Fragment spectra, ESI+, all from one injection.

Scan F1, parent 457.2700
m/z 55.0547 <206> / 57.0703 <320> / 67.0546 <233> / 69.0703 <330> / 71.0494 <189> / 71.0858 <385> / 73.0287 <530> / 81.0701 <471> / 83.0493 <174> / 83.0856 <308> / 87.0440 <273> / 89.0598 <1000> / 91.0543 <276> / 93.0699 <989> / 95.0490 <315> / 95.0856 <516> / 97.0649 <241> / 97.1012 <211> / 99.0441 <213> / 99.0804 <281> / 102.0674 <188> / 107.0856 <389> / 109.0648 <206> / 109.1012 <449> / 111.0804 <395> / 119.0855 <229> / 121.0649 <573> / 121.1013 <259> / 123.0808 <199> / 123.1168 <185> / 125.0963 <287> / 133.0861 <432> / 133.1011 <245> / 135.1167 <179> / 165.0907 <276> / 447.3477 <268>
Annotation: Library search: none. Ranked ion formulas (unconfirmed): C24H42O6P+ (100% of fragment height). Low-mass fragments fit 135.1167 C10H15+, 133.1011 C10H13+, 123.1168 C9H15+, 121.1013 C9H13+, 119.0855 C9H11+, 109.1012 C8H13+, 107.0856 C8H11+, 97.1012 C7H13+, 95.0856 C7H11+, 93.0699 C7H9+, 91.0543 C7H7+, 89.0598 C4H9O2+, 87.0440 C4H7O2+, 83.0856 C6H11+, 81.0701 C6H9+, 73.0287 C3H5O2+, 71.0858 C5H11+, 69.0703 C5H9+, 67.0546 C5H7+, 57.0703 C4H9+, 55.0547 C4H7+. Commonly read as 91.0543 (benzyl or tropylium), 89.0598 (polyethylene glycol unit), though other structures fit. Retention time: 255 s.

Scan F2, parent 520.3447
m/z 55.0547 <112> C4H7+ / 57.0704 <146> C4H9+ / 67.0546 <96> C5H7+ / 69.0701 <77> C5H9+ / 71.0858 <511> C5H11+ / 73.0287 <130> C3H5O2+ / 79.0544 <69> C6H7+ / 81.0699 <108> C6H9+ / 83.0856 <176> C6H11+ / 87.0441 <130> C4H7O2+ / 89.0598 <464> C4H9O2+ / 93.0699 <96> C7H9+ / 95.0855 <72> C7H11+ / 97.1012 <490> C7H13+ / 99.0804 <360> C6H11O+ / 107.0855 <172> C8H11+ / 109.1012 <74> C8H13+ / 121.0648 <140> C8H9O+ / 125.0961 <854> C8H13O+ / 133.0858 <226> C6H13O3+ / 135.0803 <103> C9H11O+ / 143.1065 <122> C8H15O2+ / 153.0910 <97> C9H13O2+ / 171.1016 <253> C9H15O3+ / 189.1122 <782> C9H17O4+ / 190.1151 <88> / 227.1279 <1000> C12H19O4+ / 228.1315 <143> / 245.1382 <969> C12H21O5+ / 246.1420 <119> / 259.1902 <85> C14H27O4+ / 315.2165 <401> C17H31O5+ / 316.2201 <97> / 447.3470 <78> / 485.3105 <403> C26H45O8+ (loss of H2O + NH3) / 486.3134 <124>
Annotation: Tentative composition C26H50NO9+. A better scan would help confirm this. (p = 0.67). Retention time: 251 s.

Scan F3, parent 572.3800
m/z 55.0547 <205> C4H7+ / 57.0704 <329> C4H9+ / 59.0496 <749> C3H7O+ / 67.0545 <251> C5H7+ / 71.0495 <294> C4H7O+ / 71.0858 <345> C5H11+ / 81.0700 <364> C6H9+ / 83.0493 <269> C5H7O+ / 83.0856 <258> C6H11+ / 85.0648 <255> C5H9O+ / 85.1013 <204> C6H13+ / 87.0441 <271> C4H7O2+ / 89.0598 <1000> C4H9O2+ / 93.0700 <453> C7H9+ / 95.0854 <359> C7H11+ / 97.1012 <386> C7H13+ / 99.0440 <278> C5H7O2+ / 99.0805 <250> C6H11O+ / 107.0855 <510> C8H11+ / 109.1012 <519> C8H13+ / 111.0805 <206> C7H11O+ / 119.0858 <229> C9H11+ / 121.0647 <225> C8H9O+ / 121.1011 <224> C9H13+ / 123.0803 <314> C8H11O+ / 125.0960 <800> C8H13O+ / 127.1117 <275> C8H15O+ / 133.0858 <617> C6H13O3+ / 143.1065 <218> C8H15O2+ / 149.0959 <210> C10H13O+ / 151.1119 <357> C10H15O+ / 189.1120 <260> C9H17O4+ / 209.1538 <300> C13H21O2+ / 227.1276 <475> C12H19O4+ / 245.1381 <311> C12H21O5+ / 275.1996 <204> C18H27O2+
Annotation: Tentative composition C30H54NO9+. This ion alone may not settle the call. (p = 0.56). Retention time: 248 s.

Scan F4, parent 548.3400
m/z 55.0547 <166> C4H7+ / 57.0704 <456> C4H9+ / 67.0546 <191> C5H7+ / 69.0702 <240> C5H9+ / 71.0859 <199> C5H11+ / 81.0700 <203> C6H9+ / 83.0857 <470> C6H11+ / 85.1011 <160> C6H13+ / 87.0441 <180> C4H7O2+ / 89.0597 <528> C4H9O2+ / 93.0700 <175> C7H9+ / 95.0492 <222> C6H7O+ / 95.0856 <232> C7H11+ / 97.1012 <330> C7H13+ / 105.0336 <192> C7H5O+ / 107.0855 <225> C8H11+ / 109.1011 <286> C8H13+ / 111.0805 <276> C7H11O+ / 121.0651 <171> C8H9O+ / 125.0961 <552> C8H13O+ / 127.1119 <220> C8H15O+ / 133.0860 <281> C6H13O3+ / 149.0597 <1000> C9H9O2+ / 157.0861 <196> C8H13O3+ / 175.0967 <359> C8H15O4+ / 189.1121 <292> C9H17O4+ / 193.0861 <228> C11H13O3+ / 199.0961 <157> C10H15O4+ / 201.1478 <261> C11H21O3+ / 213.1120 <674> C11H17O4+ / 227.1278 <895> C12H19O4+ / 228.1313 <153> / 343.2118 <227> C18H31O6+ / 357.2273 <367> C19H33O6+ (loss of C8H17NO4) / 371.2427 <219> C20H35O6+ (loss of C7H15NO4) / 513.3000 <169>
Annotation: Tentative composition C27H50NO10+. Retention time: 248 s.

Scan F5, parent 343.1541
m/z 105.0335 <645> C7H5O+ / 106.0369 <49> / 163.0754 <1000> C10H11O2+ (loss of C10H12O3) / 164.0788 <108>
Annotation: Tentatively Di(propylene glycol) dibenzoate, CC(COCC(C)OC(=O)c1ccccc1)OC(=O)c1ccccc1 (C20H22O5, [M+H]+). Class: Benzene and substituted derivatives. (p = 0.61). Retention time: 263 s.
Candidates for C20H22O5 [M+H]+, with the chance of each: Di(propylene glycol) dibenzoate, CC(COCC(C)OC(=O)c1ccccc1)OC(=O)c1ccccc1 (0.61); 2-(2-benzoyloxypropoxy)propyl benzoate, CC(COC(=O)c1ccccc1)OCC(C)OC(=O)c1ccccc1 (0.11); 3-(3-benzoyloxypropoxy)propyl benzoate, O=C(OCCCOCCCOC(=O)c1ccccc1)c1ccccc1 (0.10); 2-(1-benzoyloxypropan-2-yloxy)propyl benzoate, CC(COC(=O)c1ccccc1)OC(C)COC(=O)c1ccccc1 (0.09); not listed (0.09)

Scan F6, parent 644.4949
m/z 57.0704 <436> C4H9+ / 69.0702 <46> C5H9+ / 71.0858 <369> C5H11+ / 73.0651 <67> C4H9O+ / 85.1013 <291> C6H13+ / 87.0442 <95> C4H7O2+ / 89.0598 <1000> C4H9O2+ / 97.1012 <55> C7H13+ / 99.1168 <55> C7H15+ / 111.1168 <55> C8H15+ / 117.0910 <89> C6H13O2+ / 133.0859 <614> C6H13O3+ / 177.1122 <180> C8H17O4+ / 447.3469 <49>
Annotation: [M+NH4]+ of C32H66O11; a weak lead is CCCCCCCCCCCCOCCOCCOCCOCCOCCOCCOCCOCCOCCOCCO or something close to it. Class: Organooxygen compounds. (p = 0.54). Retention time: 262 s.
Candidates for C32H66O11 [M+NH4]+, with the chance of each: CCCCCCCCCCCCOCCOCCOCCOCCOCCOCCOCCOCCOCCOCCO (0.54); not listed (0.46)

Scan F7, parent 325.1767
m/z 57.0703 <46> C4H9+ / 98.9841 <178> H4O4P+ / 138.9790 <370> C2H4O5P+ (loss of C12H26O) / 156.9897 <1000> C2H6O6P+ (loss of C12H24) / 213.0522 <410> C6H14O6P+ (loss of C8H16) / 269.1145 <48> C10H22O6P+ (loss of C4H8)
Annotation: Likely formula C14H29O6P ([M+H]+, ion C14H30O6P+). Class: Organic phosphonic acids and derivatives. (p = 0.90). Retention time: 249 s.

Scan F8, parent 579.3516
m/z 55.0548 <65> C4H7+ / 57.0704 <206> C4H9+ / 59.0496 <68> C3H7O+ / 67.0546 <85> C5H7+ / 69.0702 <65> C5H9+ / 71.0858 <337> C5H11+ / 73.0287 <275> C3H5O2+ / 73.0650 <84> C4H9O+ / 80.0546 <103> / 81.0700 <106> C6H9+ / 83.0857 <93> C6H11+ / 85.1013 <170> C6H13+ / 87.0441 <361> C4H7O2+ / 89.0597 <1000> C4H9O2+ / 93.0701 <120> C7H9+ / 95.0855 <103> C7H11+ / 97.1012 <141> C7H13+ / 102.0675 <125> / 107.0854 <120> C8H11+ / 109.1011 <116> C8H13+ / 119.0855 <93> C9H11+ / 121.0646 <215> C8H9O+ / 121.1011 <85> C9H13+ / 123.0802 <73> C8H11O+ / 124.0807 <80> / 125.0961 <197> C8H13O+ / 131.0702 <68> C6H11O3+ / 133.0858 <530> C6H13O3+ / 133.1016 <75> C10H13+ / 165.0910 <95> C10H13O2+ / 177.1123 <192> C8H17O4+ / 189.1120 <111> C9H17O4+ / 227.1277 <199> C12H19O4+ / 245.1379 <134> C12H21O5+ / 447.3456 <103> / 579.3496 <430> precursor
Annotation: Tentative composition C30H52NaO9+. This ion alone may not settle the call. (p = 0.63). Retention time: 248 s.

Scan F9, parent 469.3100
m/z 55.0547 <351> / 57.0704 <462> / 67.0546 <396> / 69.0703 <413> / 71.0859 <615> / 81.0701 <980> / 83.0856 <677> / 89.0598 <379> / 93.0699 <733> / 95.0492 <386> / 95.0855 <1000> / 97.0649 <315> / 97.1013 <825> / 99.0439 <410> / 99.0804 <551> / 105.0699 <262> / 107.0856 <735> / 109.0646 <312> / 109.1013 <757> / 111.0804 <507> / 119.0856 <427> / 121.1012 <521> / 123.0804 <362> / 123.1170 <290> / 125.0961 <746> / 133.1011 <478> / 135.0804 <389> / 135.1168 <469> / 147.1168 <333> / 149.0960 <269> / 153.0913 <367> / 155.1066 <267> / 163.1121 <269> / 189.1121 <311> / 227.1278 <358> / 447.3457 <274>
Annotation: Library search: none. Ranked ion formulas (unconfirmed): C33H41O2+ (100% of fragment height). Low-mass fragments fit 147.1168 C11H15+, 135.1168 C10H15+, 133.1011 C10H13+, 123.1170 C9H15+, 121.1012 C9H13+, 119.0856 C9H11+, 109.1013 C8H13+, 107.0856 C8H11+, 105.0699 C8H9+, 97.1013 C7H13+, 95.0855 C7H11+, 93.0699 C7H9+, 89.0598 C4H9O2+, 83.0856 C6H11+, 81.0701 C6H9+, 71.0859 C5H11+, 69.0703 C5H9+, 67.0546 C5H7+, 57.0704 C4H9+, 55.0547 C4H7+. Commonly read as 89.0598 (polyethylene glycol unit), though other structures fit. Retention time: 250 s.

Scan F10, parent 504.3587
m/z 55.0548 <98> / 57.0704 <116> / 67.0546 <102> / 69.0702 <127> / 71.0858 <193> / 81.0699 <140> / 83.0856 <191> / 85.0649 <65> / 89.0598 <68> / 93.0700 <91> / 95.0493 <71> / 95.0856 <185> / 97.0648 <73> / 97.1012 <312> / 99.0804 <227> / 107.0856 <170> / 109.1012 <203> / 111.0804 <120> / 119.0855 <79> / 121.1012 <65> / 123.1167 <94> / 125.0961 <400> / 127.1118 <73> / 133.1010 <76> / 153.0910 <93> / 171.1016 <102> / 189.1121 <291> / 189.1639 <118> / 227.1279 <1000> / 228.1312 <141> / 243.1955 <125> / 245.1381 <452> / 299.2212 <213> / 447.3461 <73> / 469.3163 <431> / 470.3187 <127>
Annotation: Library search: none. No formula scored well. Low-mass fragments fit 133.1010 C10H13+, 123.1167 C9H15+, 121.1012 C9H13+, 119.0855 C9H11+, 109.1012 C8H13+, 107.0856 C8H11+, 97.1012 C7H13+, 95.0856 C7H11+, 93.0700 C7H9+, 89.0598 C4H9O2+, 83.0856 C6H11+, 81.0699 C6H9+, 71.0858 C5H11+, 69.0702 C5H9+, 67.0546 C5H7+, 57.0704 C4H9+, 55.0548 C4H7+. Retention time: 248 s.

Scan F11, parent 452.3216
m/z 55.0548 <70> C4H7+ / 57.0704 <149> C4H9+ / 73.0651 <41> C4H9O+ / 83.0857 <47> C6H11+ / 89.0598 <1000> C4H9O2+ / 101.0961 <143> C6H13O+ / 107.0703 <201> C4H11O3+ / 111.0440 <161> C6H7O2+ / 145.1223 <703> C8H17O2+ / 146.1256 <58> / 155.0703 <925> C8H11O3+ / 156.0737 <74> / 157.0860 <164> C8H13O3+ / 163.1329 <959> C8H19O3+ / 164.1363 <78> / 173.0810 <140> C8H13O4+ / 217.1073 <303> C10H17O5+ / 255.1590 <201> / 261.1332 <90> / 273.1694 <92> / 317.1956 <424> / 318.1989 <79>
Annotation: Likely Bis[2-(2-butoxyethoxy)ethyl] hexandioate, CCCCOCCOCCOC(=O)CCCCC(=O)OCCOCCOCCCC (C22H42O8, [M+NH4]+). (p = 0.71). Retention time: 254 s.
Candidates for C22H42O8 [M+NH4]+, with the chance of each: Bis[2-(2-butoxyethoxy)ethyl] hexandioate, CCCCOCCOCCOC(=O)CCCCC(=O)OCCOCCOCCCC (0.71); bis[2-(2-butoxyethoxy)ethyl] 2-propylpropanedioate, CCCCOCCOCCOC(=O)C(CCC)C(=O)OCCOCCOCCCC (0.03); not listed (0.26)

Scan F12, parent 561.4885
m/z 57.0704 <60> C4H9+ / 67.0546 <49> C5H7+ / 71.0858 <70> C5H11+ / 81.0700 <77> C6H9+ / 85.1013 <44> C6H13+ / 87.0441 <61> C4H7O2+ / 89.0598 <143> / 95.0855 <79> C7H11+ / 105.0335 <355> C7H5O+ / 109.1012 <46> C8H13+ / 121.0648 <46> C8H9O+ / 127.0754 <43> C7H11O2+ / 133.0859 <71> / 149.0598 <719> C9H9O2+ / 163.0754 <1000> C10H11O2+ / 193.0859 <127> C11H13O3+ / 365.1595 <57> / 561.4880 <92> precursor
Annotation: Tentative composition C36H65O4+. (p = 0.56). Retention time: 263 s.

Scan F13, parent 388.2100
m/z 55.0548 <214> C4H7+ / 57.0704 <294> C4H9+ / 67.0545 <205> C5H7+ / 69.0702 <291> C5H9+ / 71.0859 <260> C5H11+ / 79.0545 <138> C6H7+ / 81.0700 <372> C6H9+ / 83.0857 <305> C6H11+ / 85.0649 <122> C5H9O+ / 85.1013 <159> C6H13+ / 89.0598 <298> / 93.0701 <154> C7H9+ / 95.0494 <128> C6H7O+ / 95.0856 <355> C7H11+ / 97.1012 <429> C7H13+ / 99.0440 <111> C5H7O2+ / 99.0804 <228> C6H11O+ / 105.0336 <249> C7H5O+ / 105.0704 <170> C8H9+ / 107.0856 <293> C8H11+ / 109.1011 <282> C8H13+ / 119.0493 <125> C8H7O+ / 119.0853 <114> C9H11+ / 121.1008 <209> C9H13+ / 125.0962 <351> C8H13O+ / 133.0860 <138> / 133.1008 <188> C10H13+ / 135.1171 <172> C10H15+ / 153.0914 <103> C9H13O2+ / 163.0755 <1000> C10H11O2+ / 164.0786 <117> / 177.0911 <340> C11H13O2+ / 183.1743 <103> C12H23O+ / 189.1125 <158> C9H17O4+ (loss of C13H13NO) / 191.1069 <145> C12H15O2+ (loss of C10H15NO3) / 335.2949 <126>
Annotation: Tentative composition C22H30NO5+. A better scan would help confirm this. (p = 0.67). Retention time: 263 s.

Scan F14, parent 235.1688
m/z 57.0704 <161> C4H9+ (loss of C11H14O2) / 67.0545 <11> C5H7+ (loss of C10H16O2) / 71.0858 <14> C5H11+ (loss of C10H12O2) / 81.0701 <15> C6H9+ (loss of C9H14O2) / 95.0854 <20> C7H11+ (loss of C8H12O2) / 105.0335 <18> C7H5O+ benzoyl / 109.1011 <14> C8H13+ (loss of C7H10O2) / 121.1011 <10> C9H13+ (loss of C6H10O2) / 123.0437 <13> C7H7O2+ (loss of C8H16) / 133.1012 <10> C10H13+ (loss of C5H10O2) / 147.1164 <10> C11H15+ (loss of C4H8O2) / 179.1066 <226> C11H15O2+ (loss of C4H8) / 180.1100 <29> / 217.1954 <20> / 235.1693 <1000> precursor
Annotation: Likely 3,5-Ditert-butyl-4-hydroxybenzaldehyde, CC(C)(C)c1cc(C=O)cc(C(C)(C)C)c1O (C15H22O2, [M+H]+). (p = 0.85). Retention time: 251 s.
Candidates for C15H22O2 [M+H]+, with the chance of each: 3,5-Ditert-butyl-4-hydroxybenzaldehyde, CC(C)(C)c1cc(C=O)cc(C(C)(C)C)c1O (0.85); 3,5-Di-tert-butylsalicylaldehyde, CC(C)(C)c1cc(C=O)c(O)c(C(C)(C)C)c1 (0.06); not listed (0.09)

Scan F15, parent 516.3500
m/z 55.0547 <127> C4H7+ / 57.0704 <401> C4H9+ / 67.0546 <146> C5H7+ / 69.0702 <431> C5H9+ / 71.0859 <194> C5H11+ / 73.0287 <185> C3H5O2+ / 81.0701 <285> C6H9+ / 83.0857 <297> C6H11+ / 87.0442 <345> C4H7O2+ / 89.0597 <1000> / 93.0699 <398> C7H9+ / 95.0492 <198> C6H7O+ / 95.0856 <339> C7H11+ / 97.0649 <120> C6H9O+ / 99.0441 <205> C5H7O2+ / 99.0804 <121> C6H11O+ / 107.0855 <191> C8H11+ / 109.1013 <209> C8H13+ / 111.0808 <203> C7H11O+ / 119.0855 <145> C9H11+ / 121.0649 <299> C8H9O+ / 121.1013 <137> C9H13+ / 123.0806 <181> C8H11O+ / 125.0962 <234> C8H13O+ / 125.1325 <122> C9H17+ / 133.0859 <540> / 135.1170 <117> C10H15+ / 137.0961 <120> C9H13O+ / 141.0912 <133> C8H13O2+ / 149.0594 <199> C9H9O2+ / 153.0912 <119> C9H13O2+ / 163.0751 <125> C10H11O2+ / 165.0915 <175> C10H13O2+ / 177.1122 <176> / 227.1280 <165> C12H19O4+ / 447.3477 <188>
Annotation: Tentative composition C27H50NO8+. This ion alone may not settle the call. (p = 0.61). Retention time: 249 s.

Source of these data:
Sample origin: Homo sapiens
MS platform: Q Exactive
This injection: time: day 7; material: arm skin swab; extract: ethanol-water (9:1); method: C18 reverse phase, positive ESI, Q Exactive
